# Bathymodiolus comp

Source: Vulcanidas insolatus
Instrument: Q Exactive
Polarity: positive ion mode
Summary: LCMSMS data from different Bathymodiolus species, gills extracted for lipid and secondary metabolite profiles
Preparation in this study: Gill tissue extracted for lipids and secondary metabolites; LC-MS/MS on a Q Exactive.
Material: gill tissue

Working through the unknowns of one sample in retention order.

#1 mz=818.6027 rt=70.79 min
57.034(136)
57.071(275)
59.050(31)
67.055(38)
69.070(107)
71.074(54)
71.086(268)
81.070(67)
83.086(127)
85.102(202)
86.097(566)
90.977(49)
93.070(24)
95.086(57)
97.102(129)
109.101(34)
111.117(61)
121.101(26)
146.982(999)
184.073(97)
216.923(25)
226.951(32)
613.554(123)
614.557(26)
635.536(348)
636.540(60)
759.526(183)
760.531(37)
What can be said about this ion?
Probably PC O-38:4, C46H86NO7P, as [M+Na]+. Confidence 0.79.

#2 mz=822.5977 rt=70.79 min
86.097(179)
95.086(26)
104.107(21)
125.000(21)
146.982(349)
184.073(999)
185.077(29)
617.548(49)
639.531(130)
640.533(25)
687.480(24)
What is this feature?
Tentative composition C45H86NNaO8P+. Likely class: Glycerophospholipids. This scan alone may not settle the call. Confidence 0.88.

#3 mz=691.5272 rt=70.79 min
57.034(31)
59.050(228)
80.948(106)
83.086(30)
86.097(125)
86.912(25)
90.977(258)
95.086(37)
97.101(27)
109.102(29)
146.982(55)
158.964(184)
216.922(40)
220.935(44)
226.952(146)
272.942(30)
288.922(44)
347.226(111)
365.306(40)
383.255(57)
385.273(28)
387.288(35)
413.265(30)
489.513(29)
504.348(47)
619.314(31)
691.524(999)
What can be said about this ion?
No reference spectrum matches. Formula: undetermined. Low-mass fragments fit 109.102 C8H13+, 97.101 C7H13+, 95.086 C7H11+, 86.097 C5H12N+, 83.086 C6H11+, 57.034 C3H5O+. Commonly read as 86.097 (leucine or isoleucine immonium), though other structures fit.

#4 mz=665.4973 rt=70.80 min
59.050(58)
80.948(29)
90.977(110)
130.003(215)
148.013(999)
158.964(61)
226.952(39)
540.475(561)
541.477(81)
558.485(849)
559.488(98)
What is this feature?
Tentative composition C36H71N2NaO5P+. This ion alone may not settle the call.

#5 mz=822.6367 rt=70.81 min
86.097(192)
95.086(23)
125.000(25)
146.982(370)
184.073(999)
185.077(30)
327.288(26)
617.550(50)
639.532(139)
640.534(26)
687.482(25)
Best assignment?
Probably PC O-40:5, C48H88NO7P, as [M+H]+. Confidence 0.85.

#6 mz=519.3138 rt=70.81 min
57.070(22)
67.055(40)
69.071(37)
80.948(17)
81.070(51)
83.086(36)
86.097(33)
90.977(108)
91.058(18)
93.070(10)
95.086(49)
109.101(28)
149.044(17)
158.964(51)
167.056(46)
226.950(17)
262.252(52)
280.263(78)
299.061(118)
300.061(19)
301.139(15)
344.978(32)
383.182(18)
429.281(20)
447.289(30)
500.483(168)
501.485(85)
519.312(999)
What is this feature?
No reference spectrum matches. Formula: undetermined. Low-mass fragments fit 109.101 C8H13+, 95.086 C7H11+, 86.097 C5H12N+, 83.086 C6H11+, 81.070 C6H9+, 69.071 C5H9+, 67.055 C5H7+, 57.070 C4H9+. Commonly read as 86.097 (leucine or isoleucine immonium), though other structures fit.

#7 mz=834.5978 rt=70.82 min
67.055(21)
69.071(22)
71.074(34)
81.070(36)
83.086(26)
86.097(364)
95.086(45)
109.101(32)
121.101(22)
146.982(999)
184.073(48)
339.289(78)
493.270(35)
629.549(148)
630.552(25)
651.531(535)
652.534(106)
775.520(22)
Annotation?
Ion C46H86NNaO8P+, likely [M+Na]+ of C46H86NO8P; structure open. Likely class: Glycerophospholipids. Confidence 0.81.

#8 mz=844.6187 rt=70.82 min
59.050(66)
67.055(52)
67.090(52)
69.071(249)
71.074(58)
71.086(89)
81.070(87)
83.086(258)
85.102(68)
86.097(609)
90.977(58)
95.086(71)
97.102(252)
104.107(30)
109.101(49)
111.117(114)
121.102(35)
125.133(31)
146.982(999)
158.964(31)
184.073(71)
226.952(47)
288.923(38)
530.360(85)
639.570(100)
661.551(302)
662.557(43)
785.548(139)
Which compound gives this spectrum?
Probably PC O-40:5, C48H88NO7P, as [M+Na]+. This ion alone may not settle the call. Confidence 0.83.

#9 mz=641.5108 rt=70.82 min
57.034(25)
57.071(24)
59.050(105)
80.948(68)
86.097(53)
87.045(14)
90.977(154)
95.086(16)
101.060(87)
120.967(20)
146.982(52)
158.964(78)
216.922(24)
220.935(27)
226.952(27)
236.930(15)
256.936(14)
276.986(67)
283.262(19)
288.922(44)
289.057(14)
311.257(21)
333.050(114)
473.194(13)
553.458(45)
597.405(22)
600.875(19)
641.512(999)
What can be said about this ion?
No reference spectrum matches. Formula: undetermined. Low-mass fragments fit 101.060 C5H9O2+, 95.086 C7H11+, 87.045 C4H7O2+, 86.097 C5H12N+, 57.034 C3H5O+. Commonly read as 86.097 (leucine or isoleucine immonium), though other structures fit.

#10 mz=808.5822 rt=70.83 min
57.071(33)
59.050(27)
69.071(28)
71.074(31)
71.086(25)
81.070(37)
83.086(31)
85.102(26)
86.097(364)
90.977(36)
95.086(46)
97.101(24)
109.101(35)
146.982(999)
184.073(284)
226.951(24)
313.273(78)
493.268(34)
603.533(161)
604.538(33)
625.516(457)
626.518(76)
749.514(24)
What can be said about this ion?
Peaks explained: 146.982 C2H5NaO4P+, 86.097 C5H12N+. Tentative composition C44H84NNaO8P+. Confidence 0.77.

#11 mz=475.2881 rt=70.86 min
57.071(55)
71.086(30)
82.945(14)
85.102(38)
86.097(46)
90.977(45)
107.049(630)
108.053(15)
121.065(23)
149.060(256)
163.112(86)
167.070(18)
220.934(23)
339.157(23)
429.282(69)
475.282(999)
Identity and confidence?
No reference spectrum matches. Formula: undetermined. Low-mass fragments fit 107.049 C7H7O+, 86.097 C5H12N+, 85.102 C6H13+.

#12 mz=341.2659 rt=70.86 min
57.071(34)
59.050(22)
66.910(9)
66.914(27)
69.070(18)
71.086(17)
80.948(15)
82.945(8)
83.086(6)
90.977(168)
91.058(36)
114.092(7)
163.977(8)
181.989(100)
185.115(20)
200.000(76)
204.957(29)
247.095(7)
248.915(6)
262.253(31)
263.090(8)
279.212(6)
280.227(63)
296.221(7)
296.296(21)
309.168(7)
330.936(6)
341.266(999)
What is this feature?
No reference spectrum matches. Formula: undetermined. Low-mass fragments fit 71.086 C5H11+, 69.070 C5H9+, 59.050 C3H7O+.

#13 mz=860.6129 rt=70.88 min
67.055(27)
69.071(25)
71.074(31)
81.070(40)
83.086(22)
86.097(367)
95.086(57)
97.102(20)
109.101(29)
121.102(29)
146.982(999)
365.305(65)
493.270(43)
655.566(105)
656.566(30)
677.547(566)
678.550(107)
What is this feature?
Fragments: 146.982 C2H5NaO4P+, 86.097 C5H12N+. Tentative composition C48H88NNaO8P+. Confidence 0.61.

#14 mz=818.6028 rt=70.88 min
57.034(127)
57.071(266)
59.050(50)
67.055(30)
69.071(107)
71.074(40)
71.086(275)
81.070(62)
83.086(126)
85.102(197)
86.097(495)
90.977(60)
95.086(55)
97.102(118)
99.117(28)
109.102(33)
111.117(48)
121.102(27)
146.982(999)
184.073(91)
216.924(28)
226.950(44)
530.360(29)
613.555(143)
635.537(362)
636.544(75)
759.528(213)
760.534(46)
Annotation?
Probably PC O-38:4, C46H86NO7P, as [M+Na]+. Confidence 0.79.

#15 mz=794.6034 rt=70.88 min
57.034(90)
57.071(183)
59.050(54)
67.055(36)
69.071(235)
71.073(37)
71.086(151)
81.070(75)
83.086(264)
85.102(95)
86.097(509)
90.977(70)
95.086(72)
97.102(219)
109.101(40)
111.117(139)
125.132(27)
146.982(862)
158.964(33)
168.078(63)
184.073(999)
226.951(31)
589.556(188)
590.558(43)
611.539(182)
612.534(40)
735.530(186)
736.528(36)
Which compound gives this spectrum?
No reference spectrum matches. Formula: undetermined. Low-mass fragments fit 111.117 C8H15+, 97.102 C7H13+, 86.097 C5H12N+, 85.102 C6H13+, 83.086 C6H11+, 81.070 C6H9+, 71.086 C5H11+, 69.071 C5H9+.

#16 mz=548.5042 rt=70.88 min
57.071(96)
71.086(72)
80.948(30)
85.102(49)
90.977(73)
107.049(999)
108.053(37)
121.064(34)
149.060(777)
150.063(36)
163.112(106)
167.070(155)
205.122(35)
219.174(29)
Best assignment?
Fragment formulas: 167.070 C9H11O3+, 149.060 C9H9O2+, 107.049 C7H7O+. [M+NH4]+ of C35H62O3; probably Irganox 1076, CCCCCCCCCCCCCCCCCCOC(=O)CCc1cc(C(C)(C)C)c(O)c(C(C)(C)C)c1 or a near isomer. Confidence 0.83.
Possible structures for C35H62O3 [M+NH4]+ (probability): 0.83 Irganox 1076, CCCCCCCCCCCCCCCCCCOC(=O)CCc1cc(C(C)(C)C)c(O)c(C(C)(C)C)c1; 0.17 not listed

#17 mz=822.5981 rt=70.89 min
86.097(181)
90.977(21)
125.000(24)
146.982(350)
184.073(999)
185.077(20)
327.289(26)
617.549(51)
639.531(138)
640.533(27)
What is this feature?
Composition C45H86NNaO8P+; not identified further. This scan alone may not settle the call. Confidence 0.90.

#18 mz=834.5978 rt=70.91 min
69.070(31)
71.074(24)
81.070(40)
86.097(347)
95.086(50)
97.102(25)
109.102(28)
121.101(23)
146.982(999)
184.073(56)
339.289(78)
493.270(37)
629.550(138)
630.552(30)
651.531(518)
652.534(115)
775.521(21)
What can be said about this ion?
Main product ions: 629.550 C39H74NaO4+, 146.982 C2H5NaO4P+, 86.097 C5H12N+. Ion C46H86NNaO8P+, likely [M+Na]+ of C46H86NO8P; structure open. Likely class: Glycerophospholipids. Confidence 0.81.

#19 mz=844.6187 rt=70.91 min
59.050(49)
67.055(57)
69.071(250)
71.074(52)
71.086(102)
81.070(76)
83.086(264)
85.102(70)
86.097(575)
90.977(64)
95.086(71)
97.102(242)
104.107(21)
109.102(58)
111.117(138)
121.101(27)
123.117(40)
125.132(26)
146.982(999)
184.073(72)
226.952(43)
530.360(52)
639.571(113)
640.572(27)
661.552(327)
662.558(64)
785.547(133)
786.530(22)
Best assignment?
Probably PC O-40:5, C48H88NO7P, as [M+Na]+. This ion alone may not settle the call. Confidence 0.81.
